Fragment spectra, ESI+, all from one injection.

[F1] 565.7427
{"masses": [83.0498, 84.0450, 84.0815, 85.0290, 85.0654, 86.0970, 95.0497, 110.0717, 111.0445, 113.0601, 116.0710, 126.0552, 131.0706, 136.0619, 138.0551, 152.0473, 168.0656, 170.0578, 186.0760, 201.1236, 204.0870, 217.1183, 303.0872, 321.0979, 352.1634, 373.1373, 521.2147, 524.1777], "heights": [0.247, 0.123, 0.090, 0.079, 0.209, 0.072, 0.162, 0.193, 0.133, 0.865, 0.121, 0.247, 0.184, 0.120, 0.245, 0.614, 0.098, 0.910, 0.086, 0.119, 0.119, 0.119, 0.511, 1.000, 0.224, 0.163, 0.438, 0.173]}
By mass alone: 116.0710 C5H10NO2+, 95.0497 C6H7O+, 86.0970 C5H12N+, 85.0654 C5H9O+, 85.0290 C4H5O2+, 84.0815 C5H10N+, 84.0450 C4H6NO+, 83.0498 C5H7O+. It comes off at 451 s.

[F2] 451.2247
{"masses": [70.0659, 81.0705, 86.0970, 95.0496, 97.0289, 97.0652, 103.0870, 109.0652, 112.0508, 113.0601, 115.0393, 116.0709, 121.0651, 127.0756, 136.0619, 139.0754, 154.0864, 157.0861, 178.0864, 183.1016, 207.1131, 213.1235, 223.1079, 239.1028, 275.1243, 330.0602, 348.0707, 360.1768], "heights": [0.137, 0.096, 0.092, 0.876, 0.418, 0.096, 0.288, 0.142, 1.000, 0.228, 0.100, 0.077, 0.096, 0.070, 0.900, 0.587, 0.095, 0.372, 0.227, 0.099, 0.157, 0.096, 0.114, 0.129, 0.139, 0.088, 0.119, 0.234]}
By mass alone: 116.0709 C5H10NO2+, 115.0393 C5H7O3+, 112.0508 C4H6N3O+, 103.0870 C4H11N2O+, 95.0496 C6H7O+, 86.0970 C5H12N+, 81.0705 C6H9+, 70.0659 C4H8N+. It comes off at 454 s.

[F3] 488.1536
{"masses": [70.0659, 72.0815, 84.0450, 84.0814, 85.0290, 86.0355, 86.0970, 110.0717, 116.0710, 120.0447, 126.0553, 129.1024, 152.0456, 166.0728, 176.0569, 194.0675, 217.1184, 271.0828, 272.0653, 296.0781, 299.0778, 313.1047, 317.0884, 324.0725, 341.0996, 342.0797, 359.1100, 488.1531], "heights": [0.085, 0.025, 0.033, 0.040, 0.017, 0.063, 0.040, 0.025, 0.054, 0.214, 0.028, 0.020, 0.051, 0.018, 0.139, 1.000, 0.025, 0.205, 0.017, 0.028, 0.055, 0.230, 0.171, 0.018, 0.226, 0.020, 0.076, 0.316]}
Ion formula probably C20H22N7O8+. It comes off at 456 s.
Assigned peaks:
488.1531 precursor
359.1100 C15H15N6O5+
317.0884 C14H13N4O5+
152.0456 C6H6N3O2+
120.0447 C7H6NO+
116.0710 C5H10NO2+
84.0814 C5H10N+
70.0659 C4H8N+

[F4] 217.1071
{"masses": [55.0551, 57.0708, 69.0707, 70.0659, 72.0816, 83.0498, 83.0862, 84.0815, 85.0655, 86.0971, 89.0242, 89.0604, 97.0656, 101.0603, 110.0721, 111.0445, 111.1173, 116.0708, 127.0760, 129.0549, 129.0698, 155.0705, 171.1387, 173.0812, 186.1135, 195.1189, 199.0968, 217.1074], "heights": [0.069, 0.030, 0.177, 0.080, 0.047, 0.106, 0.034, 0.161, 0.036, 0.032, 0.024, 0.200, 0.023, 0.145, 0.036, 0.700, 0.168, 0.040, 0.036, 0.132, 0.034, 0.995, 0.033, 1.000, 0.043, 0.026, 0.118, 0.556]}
Losses from the precursor: H2O to 199.0968. By mass alone: 111.1173 C8H15+, 101.0603 C5H9O2+, 89.0604 C4H9O2+, 84.0815 C5H10N+, 83.0498 C5H7O+, 70.0659 C4H8N+, 69.0707 C5H9+, 55.0551 C4H7+. It comes off at 451 s.

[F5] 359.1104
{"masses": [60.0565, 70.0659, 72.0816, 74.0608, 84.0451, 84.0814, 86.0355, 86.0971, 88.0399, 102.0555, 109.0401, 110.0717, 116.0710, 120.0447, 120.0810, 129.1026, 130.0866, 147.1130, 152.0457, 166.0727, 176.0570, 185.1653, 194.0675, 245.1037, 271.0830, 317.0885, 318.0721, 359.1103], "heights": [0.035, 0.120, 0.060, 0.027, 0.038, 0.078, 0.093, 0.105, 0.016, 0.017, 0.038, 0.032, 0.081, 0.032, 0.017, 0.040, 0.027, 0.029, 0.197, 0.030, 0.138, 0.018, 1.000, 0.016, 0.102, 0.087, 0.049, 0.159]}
By mass alone: 152.0457 C6H6N3O2+, 116.0710 C5H10NO2+, 86.0971 C5H12N+, 84.0814 C5H10N+, 72.0816 C4H10N+, 70.0659 C4H8N+. Tentative formulas, best first: C15H15N6O5+, score 0.26. It comes off at 459 s.

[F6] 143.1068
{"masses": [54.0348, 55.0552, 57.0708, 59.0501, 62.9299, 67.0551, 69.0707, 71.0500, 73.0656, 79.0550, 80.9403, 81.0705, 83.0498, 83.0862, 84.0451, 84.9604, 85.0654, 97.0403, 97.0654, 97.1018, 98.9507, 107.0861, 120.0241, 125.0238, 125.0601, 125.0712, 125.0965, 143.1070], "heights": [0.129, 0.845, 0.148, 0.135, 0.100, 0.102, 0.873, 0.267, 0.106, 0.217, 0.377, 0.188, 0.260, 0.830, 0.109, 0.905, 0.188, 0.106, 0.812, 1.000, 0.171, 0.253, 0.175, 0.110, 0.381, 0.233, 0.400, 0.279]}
Likely formula C8H14O2 ([M+H]+, ion C8H15O2+). It comes off at 460 s.
Assigned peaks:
143.1070 precursor
125.0965 C8H13O+ (loss of H2O)
107.0861 C8H11+ (loss of 2 H2O)
97.1018 C7H13+ (loss of CH2O2)
97.0654 C6H9O+ (loss of C2H6O)
85.0654 C5H9O+ (loss of C3H6O)
83.0862 C6H11+ (loss of C2H4O2)
83.0498 C5H7O+ (loss of C3H8O)
81.0705 C6H9+ (loss of C2H6O2)
79.0550 C6H7+ (loss of C2H8O2)
73.0656 C4H9O+ (loss of C4H6O)
71.0500 C4H7O+ (loss of C4H8O)
69.0707 C5H9+ (loss of C3H6O2)
67.0551 C5H7+ (loss of C3H8O2)
59.0501 C3H7O+ (loss of C5H8O)
57.0708 C4H9+ (loss of C4H6O2)
55.0552 C4H7+ (loss of C4H8O2)

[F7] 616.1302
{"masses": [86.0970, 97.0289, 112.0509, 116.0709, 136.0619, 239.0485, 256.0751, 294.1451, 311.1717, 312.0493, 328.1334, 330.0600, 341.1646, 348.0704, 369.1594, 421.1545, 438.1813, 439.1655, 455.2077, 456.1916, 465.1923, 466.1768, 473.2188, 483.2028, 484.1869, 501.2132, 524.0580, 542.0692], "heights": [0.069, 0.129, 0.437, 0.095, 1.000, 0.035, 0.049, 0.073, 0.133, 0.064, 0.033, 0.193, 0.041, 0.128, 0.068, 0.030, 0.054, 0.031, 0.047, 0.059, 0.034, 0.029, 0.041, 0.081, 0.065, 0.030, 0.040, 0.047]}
By mass alone: 116.0709 C5H10NO2+, 112.0509 C4H6N3O+, 97.0289 C5H5O2+, 86.0970 C5H12N+. It comes off at 456 s.

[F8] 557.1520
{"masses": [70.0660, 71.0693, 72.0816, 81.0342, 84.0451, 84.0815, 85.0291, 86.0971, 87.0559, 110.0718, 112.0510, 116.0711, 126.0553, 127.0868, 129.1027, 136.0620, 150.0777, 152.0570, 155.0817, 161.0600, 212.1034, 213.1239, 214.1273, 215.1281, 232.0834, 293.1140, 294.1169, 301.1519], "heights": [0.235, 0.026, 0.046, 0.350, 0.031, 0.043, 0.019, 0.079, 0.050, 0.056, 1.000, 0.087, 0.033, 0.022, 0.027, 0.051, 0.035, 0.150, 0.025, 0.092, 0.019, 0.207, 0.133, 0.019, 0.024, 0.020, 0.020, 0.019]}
By mass alone: 116.0711 C5H10NO2+, 86.0971 C5H12N+, 81.0342 C5H5O+, 70.0660 C4H8N+. It comes off at 450 s.

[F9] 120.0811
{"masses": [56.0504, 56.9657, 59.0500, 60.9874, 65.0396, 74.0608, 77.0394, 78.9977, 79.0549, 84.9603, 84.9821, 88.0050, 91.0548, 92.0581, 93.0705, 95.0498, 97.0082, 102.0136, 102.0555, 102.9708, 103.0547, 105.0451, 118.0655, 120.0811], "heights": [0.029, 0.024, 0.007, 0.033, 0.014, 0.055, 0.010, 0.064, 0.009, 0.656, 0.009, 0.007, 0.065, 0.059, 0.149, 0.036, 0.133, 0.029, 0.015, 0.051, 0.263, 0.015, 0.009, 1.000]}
Ion formula C8H10N+; adduct and structure open. It comes off at 449 s.

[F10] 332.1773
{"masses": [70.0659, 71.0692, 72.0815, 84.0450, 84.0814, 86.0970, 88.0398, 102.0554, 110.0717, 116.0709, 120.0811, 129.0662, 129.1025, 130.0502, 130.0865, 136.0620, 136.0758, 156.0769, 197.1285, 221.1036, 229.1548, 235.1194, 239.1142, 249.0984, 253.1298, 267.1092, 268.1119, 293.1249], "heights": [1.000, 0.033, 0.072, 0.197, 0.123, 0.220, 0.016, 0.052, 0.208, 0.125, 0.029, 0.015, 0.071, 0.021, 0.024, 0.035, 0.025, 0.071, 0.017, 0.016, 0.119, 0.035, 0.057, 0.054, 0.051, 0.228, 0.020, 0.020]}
By mass alone: 116.0709 C5H10NO2+, 110.0717 C5H8N3+, 102.0554 C4H8NO2+, 86.0970 C5H12N+, 84.0814 C5H10N+, 84.0450 C4H6NO+, 72.0815 C4H10N+, 70.0659 C4H8N+. It comes off at 457 s.

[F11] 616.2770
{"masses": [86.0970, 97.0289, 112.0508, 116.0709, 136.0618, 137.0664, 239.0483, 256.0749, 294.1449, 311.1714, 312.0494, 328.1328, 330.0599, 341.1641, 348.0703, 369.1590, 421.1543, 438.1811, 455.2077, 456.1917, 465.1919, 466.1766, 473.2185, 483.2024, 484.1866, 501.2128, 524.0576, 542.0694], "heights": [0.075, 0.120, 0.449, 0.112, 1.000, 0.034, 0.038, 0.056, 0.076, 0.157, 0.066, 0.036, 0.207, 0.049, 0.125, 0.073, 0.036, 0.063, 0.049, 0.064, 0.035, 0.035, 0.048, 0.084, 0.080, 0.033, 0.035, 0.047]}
Likely formula C25H41N7O9S ([M+H]+, ion C25H42N7O9S+). A better scan would help confirm this. It comes off at 455 s.
Assigned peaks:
116.0709 C5H10NO2+
112.0508 C4H6N3O+
97.0289 C5H5O2+
86.0970 C5H12N+

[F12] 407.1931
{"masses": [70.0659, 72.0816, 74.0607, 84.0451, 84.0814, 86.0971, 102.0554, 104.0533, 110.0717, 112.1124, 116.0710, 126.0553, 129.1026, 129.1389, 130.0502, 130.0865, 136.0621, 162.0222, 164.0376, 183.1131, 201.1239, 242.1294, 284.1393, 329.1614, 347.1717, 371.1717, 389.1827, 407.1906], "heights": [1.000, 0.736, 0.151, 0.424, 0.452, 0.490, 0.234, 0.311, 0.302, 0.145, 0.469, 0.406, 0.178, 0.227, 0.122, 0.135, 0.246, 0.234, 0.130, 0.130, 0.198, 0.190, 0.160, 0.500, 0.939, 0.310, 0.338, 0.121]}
Losses from the precursor: H2O to 389.1827, 2 H2O to 371.1717, C2H4O2 to 347.1717. By mass alone: 130.0502 C5H8NO3+, 129.1389 C7H17N2+, 116.0710 C5H10NO2+, 112.1124 C7H14N+, 102.0554 C4H8NO2+, 86.0971 C5H12N+, 84.0814 C5H10N+, 84.0451 C4H6NO+, 74.0607 C3H8NO+, 72.0816 C4H10N+, 70.0659 C4H8N+. Tentative formulas, best first: C19H27N4O6+, score 0.40. It comes off at 454 s.

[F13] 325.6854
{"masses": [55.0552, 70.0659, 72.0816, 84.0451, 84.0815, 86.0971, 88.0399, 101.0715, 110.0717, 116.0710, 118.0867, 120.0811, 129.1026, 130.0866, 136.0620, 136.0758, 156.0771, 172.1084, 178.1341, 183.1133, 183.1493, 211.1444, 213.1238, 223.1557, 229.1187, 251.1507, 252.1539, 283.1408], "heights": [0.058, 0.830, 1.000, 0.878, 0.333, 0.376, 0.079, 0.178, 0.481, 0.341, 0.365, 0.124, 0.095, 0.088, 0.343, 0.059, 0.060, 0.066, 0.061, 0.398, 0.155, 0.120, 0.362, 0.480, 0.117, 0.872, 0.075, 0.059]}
By mass alone: 120.0811 C8H10N+, 118.0867 C5H12NO2+, 116.0710 C5H10NO2+, 101.0715 C4H9N2O+, 88.0399 C3H6NO2+, 86.0971 C5H12N+, 84.0815 C5H10N+, 84.0451 C4H6NO+, 72.0816 C4H10N+, 70.0659 C4H8N+, 55.0552 C4H7+. It comes off at 454 s.

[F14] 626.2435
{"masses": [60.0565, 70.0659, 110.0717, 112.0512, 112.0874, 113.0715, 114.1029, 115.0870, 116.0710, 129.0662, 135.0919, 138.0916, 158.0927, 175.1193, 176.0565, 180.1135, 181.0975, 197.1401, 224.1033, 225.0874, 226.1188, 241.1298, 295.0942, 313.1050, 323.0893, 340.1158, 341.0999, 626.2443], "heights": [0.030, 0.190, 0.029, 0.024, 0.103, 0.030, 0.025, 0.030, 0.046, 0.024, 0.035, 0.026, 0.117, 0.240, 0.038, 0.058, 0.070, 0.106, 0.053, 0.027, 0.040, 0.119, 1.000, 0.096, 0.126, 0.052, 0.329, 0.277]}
Likely formula C26H31N11O8 ([M+H]+, ion C26H32N11O8+). It comes off at 460 s.
Chance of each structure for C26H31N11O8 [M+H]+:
15% N=C(N)NCCCC(NC(=O)CCC(NC(=O)c1ccc(N(C=O)Cc2cnc3nc(N)[nH]c(=O)c3n2)cc1)C(=O)O)C(=O)O (in silico)
85% not listed
Assigned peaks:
626.2443 precursor
226.1188 C10H16N3O3+
224.1033 C10H14N3O3+
197.1401 C9H17N4O+
181.0975 C9H13N2O2+
180.1135 C9H14N3O+
175.1193 C6H15N4O2+
158.0927 C6H12N3O2+
116.0710 C5H10NO2+
112.0874 C5H10N3+
70.0659 C4H8N+

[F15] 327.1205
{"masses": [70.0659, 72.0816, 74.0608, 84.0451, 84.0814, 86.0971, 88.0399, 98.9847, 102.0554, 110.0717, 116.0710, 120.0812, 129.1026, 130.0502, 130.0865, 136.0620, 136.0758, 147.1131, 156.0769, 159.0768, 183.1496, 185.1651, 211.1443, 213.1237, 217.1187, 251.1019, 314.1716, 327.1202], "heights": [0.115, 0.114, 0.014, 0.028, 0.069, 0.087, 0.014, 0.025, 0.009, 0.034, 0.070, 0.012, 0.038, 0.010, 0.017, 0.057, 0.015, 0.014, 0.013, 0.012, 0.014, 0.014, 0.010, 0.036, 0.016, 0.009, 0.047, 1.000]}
By mass alone: 159.0768 C6H11N2O3+, 156.0769 C6H10N3O2+, 147.1131 C6H15N2O2+, 130.0502 C5H8NO3+, 120.0812 C8H10N+, 116.0710 C5H10NO2+, 102.0554 C4H8NO2+, 88.0399 C3H6NO2+, 86.0971 C5H12N+, 84.0814 C5H10N+, 84.0451 C4H6NO+, 74.0608 C3H8NO+, 72.0816 C4H10N+, 70.0659 C4H8N+. It comes off at 453 s.

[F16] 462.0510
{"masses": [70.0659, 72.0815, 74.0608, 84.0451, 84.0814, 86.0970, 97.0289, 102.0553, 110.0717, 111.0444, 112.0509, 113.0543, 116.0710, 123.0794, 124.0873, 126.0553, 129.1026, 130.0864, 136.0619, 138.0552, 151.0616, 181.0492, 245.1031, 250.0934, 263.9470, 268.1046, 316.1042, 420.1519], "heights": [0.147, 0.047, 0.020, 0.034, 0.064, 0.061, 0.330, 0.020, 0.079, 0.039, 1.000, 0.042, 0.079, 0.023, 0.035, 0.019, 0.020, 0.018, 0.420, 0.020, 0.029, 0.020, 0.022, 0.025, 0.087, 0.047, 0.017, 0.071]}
By mass alone: 116.0710 C5H10NO2+, 112.0509 C4H6N3O+, 97.0289 C5H5O2+, 86.0970 C5H12N+, 84.0814 C5H10N+, 70.0659 C4H8N+. It comes off at 459 s.

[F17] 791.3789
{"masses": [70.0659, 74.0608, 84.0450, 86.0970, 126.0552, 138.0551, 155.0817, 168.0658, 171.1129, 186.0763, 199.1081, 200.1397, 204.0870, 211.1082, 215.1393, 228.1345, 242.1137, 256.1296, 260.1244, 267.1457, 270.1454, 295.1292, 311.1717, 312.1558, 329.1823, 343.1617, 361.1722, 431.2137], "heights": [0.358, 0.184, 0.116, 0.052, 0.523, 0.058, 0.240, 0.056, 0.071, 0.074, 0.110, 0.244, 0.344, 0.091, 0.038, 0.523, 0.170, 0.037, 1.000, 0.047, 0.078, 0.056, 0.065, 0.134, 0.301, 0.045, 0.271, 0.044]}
By mass alone: 86.0970 C5H12N+, 84.0450 C4H6NO+, 74.0608 C3H8NO+, 70.0659 C4H8N+. It comes off at 455 s.

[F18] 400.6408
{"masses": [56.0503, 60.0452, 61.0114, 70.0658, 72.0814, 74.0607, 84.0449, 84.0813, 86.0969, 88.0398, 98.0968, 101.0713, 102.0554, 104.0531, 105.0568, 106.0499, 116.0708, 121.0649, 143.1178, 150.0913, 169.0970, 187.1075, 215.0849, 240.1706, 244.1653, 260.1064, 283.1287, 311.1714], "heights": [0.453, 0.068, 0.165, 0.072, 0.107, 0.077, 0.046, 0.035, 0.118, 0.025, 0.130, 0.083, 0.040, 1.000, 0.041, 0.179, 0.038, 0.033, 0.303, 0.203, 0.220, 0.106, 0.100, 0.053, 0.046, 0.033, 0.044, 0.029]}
By mass alone: 106.0499 C3H8NO3+, 101.0713 C4H9N2O+, 98.0968 C6H12N+, 86.0969 C5H12N+, 74.0607 C3H8NO+, 72.0814 C4H10N+, 70.0658 C4H8N+, 60.0452 C2H6NO+, 56.0503 C3H6N+. It comes off at 452 s.

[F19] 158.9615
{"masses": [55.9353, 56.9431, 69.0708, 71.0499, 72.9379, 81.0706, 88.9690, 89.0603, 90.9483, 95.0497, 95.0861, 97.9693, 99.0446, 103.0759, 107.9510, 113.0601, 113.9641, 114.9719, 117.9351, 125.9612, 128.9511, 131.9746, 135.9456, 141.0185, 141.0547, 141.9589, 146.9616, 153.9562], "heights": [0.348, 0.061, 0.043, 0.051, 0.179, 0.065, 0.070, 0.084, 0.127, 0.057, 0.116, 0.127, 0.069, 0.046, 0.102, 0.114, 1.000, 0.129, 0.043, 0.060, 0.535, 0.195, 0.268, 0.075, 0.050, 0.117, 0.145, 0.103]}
Likely inorganic or metal-containing ion. It comes off at 454 s.

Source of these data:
Organism: Mus musculus
MS platform: Q-Exactive
Study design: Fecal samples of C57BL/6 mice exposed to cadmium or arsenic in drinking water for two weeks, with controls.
Method: nanoLC Q-Exactive positive DDA
Material: feces
Medium: drinking water
Time: 2 weeks exposure
Strain: C57BL/6
Dataset: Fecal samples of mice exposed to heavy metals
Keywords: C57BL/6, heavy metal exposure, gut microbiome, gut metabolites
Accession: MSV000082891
